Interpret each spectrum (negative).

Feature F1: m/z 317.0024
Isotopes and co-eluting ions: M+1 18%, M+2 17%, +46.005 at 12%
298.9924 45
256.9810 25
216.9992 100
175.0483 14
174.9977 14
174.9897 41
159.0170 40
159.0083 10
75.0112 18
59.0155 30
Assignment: Precursor loses H2O to 298.9924, C2H4O2 to 256.9810. Retention 3.2 min. CE 30.

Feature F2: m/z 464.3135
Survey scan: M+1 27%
464.3133 100 C23H47NO6P- precursor
403.2609 7 C21H40O5P- loss of C2H7NO
140.0108 3 C2H7NO4P-
78.9588 1 O3P-
Assignment: Probably LPE O-18:1, C23H48NO6P, as [M-H]-. (p = 0.82). Retention 3.2 min. CE 30.

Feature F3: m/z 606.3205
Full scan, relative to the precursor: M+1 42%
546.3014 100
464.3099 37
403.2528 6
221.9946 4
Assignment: Precursor loses C2H4O2 to 546.3014. Ranked ion formulas (unconfirmed): C39H44NO5-, score 0.30. Retention 3.2 min. CE 30.

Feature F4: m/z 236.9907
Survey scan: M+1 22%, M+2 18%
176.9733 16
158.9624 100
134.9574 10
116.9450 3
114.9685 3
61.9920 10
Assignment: Reads as inorganic or metal-containing ion. (p = 0.80). Retention 3.2 min. CE 30.

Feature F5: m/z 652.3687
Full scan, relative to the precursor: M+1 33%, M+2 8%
578.3966 15
578.3345 100 C31H48NO9- loss of C3H6O2
578.3149 14
536.2852 5 C28H42NO9-
536.2705 20
533.2867 7 C33H41O6-
533.2672 7
373.2299 10
359.2239 55 C22H31O4-
297.2207 5 C21H29O-
236.1068 8 C16H14NO-
218.0948 3
195.1005 7
189.1256 4
72.9946 3
61.9889 4
59.0136 7 C2H3O2-
Assignment: Tentative composition C34H54NO11-. (p = 0.57). Retention 3.3 min. CE 30.

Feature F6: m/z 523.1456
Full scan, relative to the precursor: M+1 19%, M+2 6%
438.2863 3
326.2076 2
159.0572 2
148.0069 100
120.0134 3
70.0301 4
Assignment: Unassigned. Retention 3.3 min. CE 30.

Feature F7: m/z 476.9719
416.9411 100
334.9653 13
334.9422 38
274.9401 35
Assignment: Reads as inorganic or metal-containing ion. (p = 0.80) The spectrum may be mixed. Retention 3.3 min. CE 30.

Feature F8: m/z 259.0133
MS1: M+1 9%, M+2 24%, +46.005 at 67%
158.9656 52
134.9578 19
96.9591 100 HO4S-
80.9665 22
61.9861 13
59.0218 8
59.0142 19 C2H3O2-
44.9995 6
Assignment: Ion formula C6H11O9S-; adduct and structure open. A better scan would help confirm this. (p = 0.96). Retention 3.3 min. CE 30.

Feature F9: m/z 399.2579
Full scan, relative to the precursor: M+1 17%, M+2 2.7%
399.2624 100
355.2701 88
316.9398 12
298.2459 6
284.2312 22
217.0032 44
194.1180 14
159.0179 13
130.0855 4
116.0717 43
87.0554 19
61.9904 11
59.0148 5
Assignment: Precursor loses CO2 to 355.2701. Low-mass fragments fit 116.0717 C5H10NO2-, 87.0554 C3H7N2O-. Retention 3.4 min. CE 30.

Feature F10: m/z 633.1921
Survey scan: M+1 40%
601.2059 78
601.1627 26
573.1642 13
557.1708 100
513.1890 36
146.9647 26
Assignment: Unassigned. Retention 3.4 min. CE 30.

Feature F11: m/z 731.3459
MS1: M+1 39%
671.3246 8 C33H51O14- loss of C2H4O2
415.1437 100 C15H27O13-
397.1321 53 C15H25O12-
273.1821 12
229.1973 3
Assignment: Tentative composition C35H55O16-. Retention 3.4 min. CE 30.

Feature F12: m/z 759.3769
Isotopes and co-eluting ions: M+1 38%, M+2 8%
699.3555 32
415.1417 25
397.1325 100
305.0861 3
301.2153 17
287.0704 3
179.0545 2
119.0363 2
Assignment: Precursor loses C2H4O2 to 699.3555. Ranked ion formulas (unconfirmed): C31H60N4O15P-, score 0.19. Retention 3.4 min. CE 30.

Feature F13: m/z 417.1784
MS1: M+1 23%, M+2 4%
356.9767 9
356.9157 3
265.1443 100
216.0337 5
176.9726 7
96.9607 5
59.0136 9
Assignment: Low-mass fragments fit 59.0136 C2H3O2-. Ranked ion formulas (unconfirmed): C16H35O8P2-, score 0.39. Retention 3.4 min. CE 30.

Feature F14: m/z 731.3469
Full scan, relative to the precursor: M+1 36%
671.3060 4
415.1461 100 C15H27O13-
397.1308 38 C22H21O7-
273.1823 8
229.1949 2
Assignment: Tentative composition C35H55O16-. Retention 3.5 min. CE 30.

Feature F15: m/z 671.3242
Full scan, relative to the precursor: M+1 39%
415.1448 100 C15H27O13-
397.1356 46 C15H25O12-
273.1860 13 C18H25O2-
235.0818 4
229.1936 6
119.0362 3
Assignment: Tentative composition C33H51O14-. Retention 3.5 min. CE 30.

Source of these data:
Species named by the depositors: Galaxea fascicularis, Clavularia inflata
MS platform: ABI Sciex 6600 TripleTOF
Study design: Two symbiotic corals, the stony coral Galaxea fascicularis and the soft coral Clavularia inflata, were exposed to acute heat stress (33 °C for 72 h) or kept at 27 °C. Whole holobiont metabolomes were compared to identify lineage-specific thermal responses.
Material: whole coral holobiont
Method: HILIC, negative mode
Time: 72 h
Treatment: heat stress (33 °C)
Run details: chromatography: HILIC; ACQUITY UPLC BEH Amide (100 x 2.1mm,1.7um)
Title: Lineage-Specific Thermal Tolerance Mechanisms in Stony and Soft Corals: Insights from Photophysiology and Metabolomics
